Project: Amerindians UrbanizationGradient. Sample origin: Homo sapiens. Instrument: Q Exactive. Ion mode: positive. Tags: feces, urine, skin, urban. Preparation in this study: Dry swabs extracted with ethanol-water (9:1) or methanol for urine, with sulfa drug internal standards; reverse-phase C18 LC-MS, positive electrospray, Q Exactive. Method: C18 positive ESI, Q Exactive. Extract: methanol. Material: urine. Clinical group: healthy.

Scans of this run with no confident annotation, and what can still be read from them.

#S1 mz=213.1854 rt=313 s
high at m/z 149.9407 133.0650 83.0858 [C6H11+] 163.1484 [C12H19+ loss of CH6O2] 107.0857 [C8H11+] 97.1013 [C7H13+] 69.0703 [C5H9+] 153.0547 81.0702 [C6H9+] 181.1592 [C12H21O+ loss of CH4O] 95.0857 [C7H11+] 93.0700 [C7H9+] 131.9300.
mid at m/z 121.1013 55.0548 [C4H7+] 135.1168 [C10H15+ loss of C3H10O2] 97.0650 [C6H9O+] 91.0544 [C7H7+] 185.1037 105.0338 57.0704 [C4H9+] 55.0184 [C3H3O+] 111.0806 [C7H11O+] 105.9798 181.0405 88.0757 149.0966 128.9958 109.1014 [C8H13+] 167.0706 149.1329 [C11H17+ loss of C2H8O2] 195.1383 123.1168 [C9H15+ loss of C4H10O2] 177.1282 67.0548 [C5H7+] 135.0804.
Call: Tentative composition C13H25O2+.

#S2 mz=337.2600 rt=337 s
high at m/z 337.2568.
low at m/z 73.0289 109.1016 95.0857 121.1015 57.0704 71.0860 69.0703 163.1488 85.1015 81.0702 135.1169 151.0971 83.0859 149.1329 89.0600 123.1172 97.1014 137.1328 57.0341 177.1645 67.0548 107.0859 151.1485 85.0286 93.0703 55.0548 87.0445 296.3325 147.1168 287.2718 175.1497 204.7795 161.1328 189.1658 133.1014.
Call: Small ions: 163.1488 C12H19+, 161.1328 C12H17+, 151.1485 C11H19+, 149.1329 C11H17+, 147.1168 C11H15+, 137.1328 C10H17+, 135.1169 C10H15+, 133.1014 C10H13+, 123.1172 C9H15+, 121.1015 C9H13+, 109.1016 C8H13+, 107.0859 C8H11+, 97.1014 C7H13+, 95.0857 C7H11+, 93.0703 C7H9+, 89.0600 C4H9O2+, 87.0445 C4H7O2+, 85.1015 C6H13+, 85.0286 C4H5O2+, 83.0859 C6H11+, 81.0702 C6H9+, 73.0289 C3H5O2+, 71.0860 C5H11+, 69.0703 C5H9+, 67.0548 C5H7+, 57.0704 C4H9+, 57.0341 C3H5O+, 55.0548 C4H7+. Possible markers: 89.0600 (polyethylene glycol unit). Tentative formulas, best first: C18H33N4O2+ 0.13. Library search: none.

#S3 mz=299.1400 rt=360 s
high at m/z 299.1392 [precursor].
mid at m/z 89.0600 271.1437 [C16H19N2O2+ loss of CO] 85.0286 [C4H5O2+].
low at m/z 133.0865 114.0662 283.1743 212.1317 [C14H16N2+•] 95.0855 [C7H11+] 131.0859 [C10H11+] 67.0545 [C5H7+] 73.0289 [C3H5O2+] 60.9875 243.7278 114.8781 188.8591 62.9822 101.8834 55.9322.
Call: Ion C17H19N2O3+, likely [M+H]+ of C17H18N2O3; structure open. This scan alone may not settle the call.

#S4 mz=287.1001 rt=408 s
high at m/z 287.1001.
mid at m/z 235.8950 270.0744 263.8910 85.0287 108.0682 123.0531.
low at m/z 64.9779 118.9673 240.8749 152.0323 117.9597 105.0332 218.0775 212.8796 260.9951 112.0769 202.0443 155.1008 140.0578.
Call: The ion is C13H16N2NaO4+. This scan alone may not settle the call.

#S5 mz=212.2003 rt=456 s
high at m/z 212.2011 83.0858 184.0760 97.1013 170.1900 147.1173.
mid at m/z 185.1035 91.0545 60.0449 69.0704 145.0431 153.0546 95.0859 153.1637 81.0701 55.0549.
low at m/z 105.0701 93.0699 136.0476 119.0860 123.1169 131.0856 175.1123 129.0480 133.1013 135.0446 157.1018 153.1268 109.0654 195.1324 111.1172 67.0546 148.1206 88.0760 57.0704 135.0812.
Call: Precursor loses C2H2O to 170.1900. Small ions: 170.1900 C11H24N+, 153.1637 C11H21+, 123.1169 C9H15+, 111.1172 C8H15+, 97.1013 C7H13+, 95.0859 C7H11+, 88.0760 C4H10NO+, 83.0858 C6H11+, 81.0701 C6H9+, 69.0704 C5H9+, 67.0546 C5H7+, 60.0449 C2H6NO+, 57.0704 C4H9+, 55.0549 C4H7+. No formula scored well. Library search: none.

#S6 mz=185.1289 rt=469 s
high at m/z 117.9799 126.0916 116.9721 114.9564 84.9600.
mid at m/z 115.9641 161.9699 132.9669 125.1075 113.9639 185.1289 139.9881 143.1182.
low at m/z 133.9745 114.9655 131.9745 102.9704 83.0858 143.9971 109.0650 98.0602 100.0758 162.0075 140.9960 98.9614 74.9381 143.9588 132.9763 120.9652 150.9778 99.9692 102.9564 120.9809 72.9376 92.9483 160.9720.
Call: The ion is C9H17N2O2+. Much of the strong signal is not assigned to this ion.

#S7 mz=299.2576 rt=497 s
high at m/z 254.0339 210.0449 95.0857 [C7H11+] 81.0701 [C6H9+] 236.0241 97.1015 [C7H13+] 71.0862 [C5H11+] 83.0859 [C6H11+] 57.0705 [C4H9+] 109.1016 [C8H13+].
mid at m/z 69.0705 [C5H9+] 253.8812 107.0495 [C7H7O+] 67.0549 [C5H7+] 105.0337 215.9021 107.0861 [C8H11+] 192.0333 147.1170 [C11H15+] 245.2261 [C18H29+ loss of 3 H2O] 135.1170 [C10H15+] 141.1280 [C9H17O+] 55.0547 [C4H7+].
low at m/z 149.1330 [C11H17+] 123.1169 [C9H15+] 252.8483 133.1016 [C10H13+] 111.1172 [C8H15+] 97.0649 [C6H9O+] 133.0651 91.0546 [C7H7+] 263.2368 [C18H31O+ loss of 2 H2O] 99.0805 [C6H11O+] 85.1014 [C6H13+] 197.8898 194.8659.
Call: Ion C18H35O3+, likely [M+H]+ of C18H34O3; structure open.
Chance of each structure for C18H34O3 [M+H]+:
  10% FA 18:1+1O, CCCCCCCCC1OC1CCCCCCCC(=O)O
  4% 10-Oxooctadecanoic acid, CCCCCCCCC(=O)CCCCCCCCC(=O)O
  86% other

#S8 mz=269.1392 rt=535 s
high at m/z 209.1173 [C12H17O3+ loss of C2H4O2] 95.0857 [C7H11+] 205.1225 [C13H17O2+ loss of CH2O2 + H2O] 222.1062 81.0702 [C6H9+] 105.0338 [C7H5O+] 233.1179 [C14H17O3+ loss of 2 H2O] 251.1282 [C14H19O4+ loss of H2O].
mid at m/z 90.0552 250.1010 107.0854 [C8H11+] 131.0855 [C10H11+] 69.0704 [C5H9+] 145.1011 [C11H13+] 93.0700 [C7H9+] 57.0705 [C4H9+] 187.1123 [C13H15O+ loss of CH6O4] 121.1015 [C9H13+] 105.0700 [C8H9+] 233.1541 147.1168 [C11H15+] 91.0543 [C7H7+] 109.1012 [C8H13+] 159.1169 [C12H15+] 119.0859 [C9H11+] 169.1010 [C13H13+] 251.1794 133.1015 [C10H13+] 83.0858 [C6H11+] 111.0441 [C6H7O2+] 191.1069 [C12H15O2+ loss of C2H6O3] 149.0966 [C10H13O+] 117.0701 [C9H9+] 67.0547 [C5H7+] 135.0804 [C9H11O+] 173.0963 [C12H13O+ loss of C2H8O4].
Call: Ion C14H21O5+, likely [M+H]+ of C14H20O5; structure open.
Chance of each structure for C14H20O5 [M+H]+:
  9% 3,4-dimethyl-5-carboxyethyl-2-furanpentanoic acid, Cc1c(CCCCC(=O)O)oc(CCC(=O)O)c1C
  5% CC1CCC2CC(=O)OC3OC4(C)CCC1C23OO4
  86% other
